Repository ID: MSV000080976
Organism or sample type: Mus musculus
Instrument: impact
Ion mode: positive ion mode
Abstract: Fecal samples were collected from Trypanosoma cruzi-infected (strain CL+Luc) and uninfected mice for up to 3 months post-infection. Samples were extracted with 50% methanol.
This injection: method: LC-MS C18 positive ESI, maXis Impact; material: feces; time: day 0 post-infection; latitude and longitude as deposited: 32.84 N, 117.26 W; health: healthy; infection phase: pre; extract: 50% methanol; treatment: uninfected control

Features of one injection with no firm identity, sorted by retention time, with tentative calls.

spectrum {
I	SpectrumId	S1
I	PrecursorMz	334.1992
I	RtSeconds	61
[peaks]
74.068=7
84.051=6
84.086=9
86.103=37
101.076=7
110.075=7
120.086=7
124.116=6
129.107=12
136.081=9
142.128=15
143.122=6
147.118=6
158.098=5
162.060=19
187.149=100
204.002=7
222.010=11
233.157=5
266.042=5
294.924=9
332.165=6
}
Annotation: Tentative composition C14H28N3O6+. A better scan would help confirm this. Some main peaks are unassigned, so the spectrum may be mixed.

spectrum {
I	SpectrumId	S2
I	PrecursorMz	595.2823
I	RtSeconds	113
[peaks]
84.051=14
125.078=5
126.060=40
138.060=7
166.090=6
168.069=7
186.081=9
187.112=14 (C13H15O+)
200.145=9 (C14H18N+)
204.091=54
205.099=6 (C11H13N2O2+)
211.117=6
212.096=31
213.130=5 (C15H17O+)
228.136=8 (C10H18N3O3+)
229.122=41
230.126=6
246.148=100
247.151=16
288.154=6 (C19H18N3+)
449.227=18 (C18H33N4O9+ (C6H10O4 lost))
450.234=6
}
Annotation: Likely formula C24H42N4O13 ([M+H]+, ion C24H43N4O13+). Estimated probability 0.85.

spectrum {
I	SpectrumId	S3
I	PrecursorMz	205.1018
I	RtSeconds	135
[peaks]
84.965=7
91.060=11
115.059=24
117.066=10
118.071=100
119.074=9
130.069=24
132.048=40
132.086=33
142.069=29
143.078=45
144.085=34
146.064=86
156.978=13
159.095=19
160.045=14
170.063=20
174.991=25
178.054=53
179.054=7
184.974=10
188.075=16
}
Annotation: Precursor loses NH3 to 188.075, C2H7N to 160.045, CH2O2 to 159.095, C2H5NO2 to 130.069.

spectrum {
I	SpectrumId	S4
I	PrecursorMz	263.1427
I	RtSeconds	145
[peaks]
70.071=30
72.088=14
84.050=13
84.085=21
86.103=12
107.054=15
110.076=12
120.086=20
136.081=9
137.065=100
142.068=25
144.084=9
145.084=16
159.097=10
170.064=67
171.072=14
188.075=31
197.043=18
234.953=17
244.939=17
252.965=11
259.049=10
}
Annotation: Candidate ion formulas, none certain: C11H23N2O3S+ (43% of fragment height).

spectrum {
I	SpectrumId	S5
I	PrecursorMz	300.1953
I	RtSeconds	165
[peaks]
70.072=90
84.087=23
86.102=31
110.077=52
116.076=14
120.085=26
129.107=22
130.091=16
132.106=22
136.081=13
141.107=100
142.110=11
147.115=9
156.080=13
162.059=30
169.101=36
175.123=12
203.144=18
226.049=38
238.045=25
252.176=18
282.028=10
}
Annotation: Tentative composition C14H26N3O4+. A better scan would help confirm this. Some main peaks are unassigned, so the spectrum may be mixed.

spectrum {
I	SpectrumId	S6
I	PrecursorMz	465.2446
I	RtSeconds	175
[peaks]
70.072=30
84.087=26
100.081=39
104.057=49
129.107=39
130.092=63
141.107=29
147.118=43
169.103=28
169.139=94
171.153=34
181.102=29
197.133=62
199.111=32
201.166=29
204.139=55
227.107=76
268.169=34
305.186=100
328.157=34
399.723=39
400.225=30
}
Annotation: Fragments with one fitting formula: 169.103 C13H13+, 147.118 C11H15+.

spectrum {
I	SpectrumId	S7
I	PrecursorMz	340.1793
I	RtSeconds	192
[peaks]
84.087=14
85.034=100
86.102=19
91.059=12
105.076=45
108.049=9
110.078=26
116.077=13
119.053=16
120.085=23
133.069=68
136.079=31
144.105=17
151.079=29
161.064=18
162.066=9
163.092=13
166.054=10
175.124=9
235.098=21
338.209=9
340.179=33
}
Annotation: Tentative composition C17H26NO6+. A better scan would help confirm this. Some main peaks are unassigned, so the spectrum may be mixed.

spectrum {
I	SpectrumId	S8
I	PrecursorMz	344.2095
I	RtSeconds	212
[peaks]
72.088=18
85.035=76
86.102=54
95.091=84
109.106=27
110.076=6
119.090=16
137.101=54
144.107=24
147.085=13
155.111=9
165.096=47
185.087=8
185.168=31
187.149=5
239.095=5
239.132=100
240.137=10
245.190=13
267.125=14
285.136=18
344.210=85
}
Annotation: Tentative composition C17H30NO6+. A better scan would help confirm this. Some main peaks are unassigned, so the spectrum may be mixed.

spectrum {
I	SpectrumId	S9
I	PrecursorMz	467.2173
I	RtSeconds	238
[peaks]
110.077=5
156.081=10 (C11H10N+)
157.087=1
231.091=1
244.097=1
258.113=1
316.144=1
385.175=1
452.193=2
453.195=1
465.235=1
467.218=100 (precursor)
}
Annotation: Tentative composition C24H32N2NaO6+. This ion alone may not settle the call. Estimated probability 0.68.

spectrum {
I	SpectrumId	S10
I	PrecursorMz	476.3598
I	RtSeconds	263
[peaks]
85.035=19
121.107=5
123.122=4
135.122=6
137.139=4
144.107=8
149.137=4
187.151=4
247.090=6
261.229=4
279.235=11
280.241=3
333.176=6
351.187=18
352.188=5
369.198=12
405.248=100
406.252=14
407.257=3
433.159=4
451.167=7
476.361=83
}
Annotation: Tentative composition C25H50NO7+. Some main peaks are unassigned, so the spectrum may be mixed.

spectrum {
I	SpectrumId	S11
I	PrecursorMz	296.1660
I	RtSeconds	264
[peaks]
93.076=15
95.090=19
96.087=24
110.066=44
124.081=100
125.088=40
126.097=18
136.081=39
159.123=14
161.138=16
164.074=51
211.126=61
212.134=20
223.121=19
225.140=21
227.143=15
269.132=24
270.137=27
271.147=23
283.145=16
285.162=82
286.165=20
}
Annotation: No annotation.

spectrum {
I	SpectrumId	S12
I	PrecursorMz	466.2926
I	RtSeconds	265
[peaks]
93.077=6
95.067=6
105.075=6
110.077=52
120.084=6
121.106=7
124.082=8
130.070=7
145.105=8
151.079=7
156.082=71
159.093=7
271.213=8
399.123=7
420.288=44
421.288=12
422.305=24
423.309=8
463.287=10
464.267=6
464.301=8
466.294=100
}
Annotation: Precursor loses CO2 to 422.305, CH2O2 to 420.288. Fragments with one fitting formula: 156.082 C11H10N+.

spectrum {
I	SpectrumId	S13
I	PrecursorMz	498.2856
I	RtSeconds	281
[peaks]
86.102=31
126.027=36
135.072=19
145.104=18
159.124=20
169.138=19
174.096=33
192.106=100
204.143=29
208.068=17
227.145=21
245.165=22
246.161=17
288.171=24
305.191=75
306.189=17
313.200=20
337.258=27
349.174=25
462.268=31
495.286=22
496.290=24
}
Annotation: Precursor loses 2 H2O to 462.268. Fragments with one fitting formula: 159.124 C6H15N4O+.

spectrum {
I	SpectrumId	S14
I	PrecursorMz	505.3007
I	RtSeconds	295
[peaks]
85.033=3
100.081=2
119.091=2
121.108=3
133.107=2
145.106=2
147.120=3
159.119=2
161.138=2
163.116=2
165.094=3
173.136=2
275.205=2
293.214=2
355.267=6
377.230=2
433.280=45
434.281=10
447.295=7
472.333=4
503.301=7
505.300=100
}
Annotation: Candidate ion formulas, none certain: C29H45O5S+ (77% of fragment height).

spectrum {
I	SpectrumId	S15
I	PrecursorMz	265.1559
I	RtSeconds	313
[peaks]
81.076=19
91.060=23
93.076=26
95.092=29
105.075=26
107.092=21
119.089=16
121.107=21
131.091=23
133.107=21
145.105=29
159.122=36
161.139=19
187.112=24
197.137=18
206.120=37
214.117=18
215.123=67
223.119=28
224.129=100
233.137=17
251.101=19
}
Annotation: Not annotated.

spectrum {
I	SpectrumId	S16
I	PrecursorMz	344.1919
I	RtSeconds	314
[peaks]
81.076=4
95.091=5
96.048=4
135.122=4
139.025=13
155.149=9
163.152=3
169.110=4
175.153=3
212.149=4 (C12H22NS+ (C5H8O4 lost))
222.189=36
223.175=8
239.150=100 (C14H23OS+ (C3H7NO3 lost))
240.154=15
240.199=10 (C14H26NO2+ (C3H4O2S lost))
241.148=4
258.157=4
280.176=5 (C16H26NOS+ (CH2O2 + H2O lost))
284.170=5 (C15H26NO2S+ (C2H4O2 lost))
344.190=6 (precursor)
}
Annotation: Tentative composition C17H30NO4S+. Estimated probability 0.57.

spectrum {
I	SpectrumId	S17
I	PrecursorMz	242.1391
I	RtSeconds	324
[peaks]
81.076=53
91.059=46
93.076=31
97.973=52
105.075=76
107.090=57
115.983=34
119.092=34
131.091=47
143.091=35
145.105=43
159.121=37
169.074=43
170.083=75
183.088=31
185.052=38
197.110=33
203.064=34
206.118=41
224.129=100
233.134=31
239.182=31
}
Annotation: Tentative composition C12H20NO4+. A better scan would help confirm this. Some main peaks are unassigned, so the spectrum may be mixed.

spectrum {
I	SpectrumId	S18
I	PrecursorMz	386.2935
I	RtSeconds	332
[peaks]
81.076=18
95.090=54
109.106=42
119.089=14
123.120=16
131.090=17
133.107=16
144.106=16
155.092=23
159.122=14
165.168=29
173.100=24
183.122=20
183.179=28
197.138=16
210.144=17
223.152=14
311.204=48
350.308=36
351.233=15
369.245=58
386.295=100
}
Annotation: Tentative composition C21H40NO5+. A better scan would help confirm this. Some main peaks are unassigned, so the spectrum may be mixed.

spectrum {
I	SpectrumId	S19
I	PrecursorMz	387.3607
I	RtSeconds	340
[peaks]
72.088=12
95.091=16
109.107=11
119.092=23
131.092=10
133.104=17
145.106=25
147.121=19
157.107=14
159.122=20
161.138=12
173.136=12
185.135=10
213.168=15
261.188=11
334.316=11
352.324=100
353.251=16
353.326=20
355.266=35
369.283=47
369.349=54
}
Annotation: Tentative composition C22H47N2O3+. A better scan would help confirm this. Some main peaks are unassigned, so the spectrum may be mixed.

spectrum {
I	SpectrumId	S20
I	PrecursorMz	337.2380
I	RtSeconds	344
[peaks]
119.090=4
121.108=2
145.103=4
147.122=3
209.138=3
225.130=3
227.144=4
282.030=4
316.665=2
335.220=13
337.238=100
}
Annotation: Tentative composition C20H33O4+. A better scan would help confirm this.

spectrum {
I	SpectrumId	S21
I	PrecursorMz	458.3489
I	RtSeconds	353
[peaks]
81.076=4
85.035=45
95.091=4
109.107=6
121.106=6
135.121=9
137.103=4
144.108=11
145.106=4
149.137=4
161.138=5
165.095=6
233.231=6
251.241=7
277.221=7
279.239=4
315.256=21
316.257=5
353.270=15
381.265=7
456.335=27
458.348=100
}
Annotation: Tentative composition C25H48NO6+.

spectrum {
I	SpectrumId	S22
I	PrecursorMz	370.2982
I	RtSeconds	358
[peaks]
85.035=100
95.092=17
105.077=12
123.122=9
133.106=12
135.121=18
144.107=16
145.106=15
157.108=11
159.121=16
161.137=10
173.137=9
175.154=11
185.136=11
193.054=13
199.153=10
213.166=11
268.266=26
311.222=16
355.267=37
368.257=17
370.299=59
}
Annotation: Composition C21H40NO4+; not identified further. Some main peaks are unassigned, so the spectrum may be mixed.
